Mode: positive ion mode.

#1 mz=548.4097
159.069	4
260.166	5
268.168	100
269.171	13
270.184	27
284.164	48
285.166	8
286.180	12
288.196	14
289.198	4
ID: Best ion formula, uncertain: C36H54NO3+. Eluted at 654 s.
Annotated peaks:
  288.196 C18H26NO2+
  286.180 C18H24NO2+
  284.164 C18H22NO2+
  270.184 C18H24NO+
  268.168 C18H22NO+

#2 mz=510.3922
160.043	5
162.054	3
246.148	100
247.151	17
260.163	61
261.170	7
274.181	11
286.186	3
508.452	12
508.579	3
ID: Best ion formula, uncertain: C33H52NO3+. Eluted at 659 s.
Annotated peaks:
  274.181 C17H24NO2+
  260.163 C16H22NO2+
  246.148 C15H20NO2+

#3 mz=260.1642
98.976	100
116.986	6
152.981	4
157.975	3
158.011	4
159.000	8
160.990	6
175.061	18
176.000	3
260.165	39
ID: Probably not a sample metabolite as such: calcium adduct ion, CaC10H26N3O2+. Eluted at 811 s.

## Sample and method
Source: Pseudomonas aeruginosa
Instrument: impact
Porcine gastric mucin % w/v: 0.5
Strain: PAO1
Setting: static 24-well plate, 37 C
Time: 72 h
Medium: Romling artificial sputum medium
Project: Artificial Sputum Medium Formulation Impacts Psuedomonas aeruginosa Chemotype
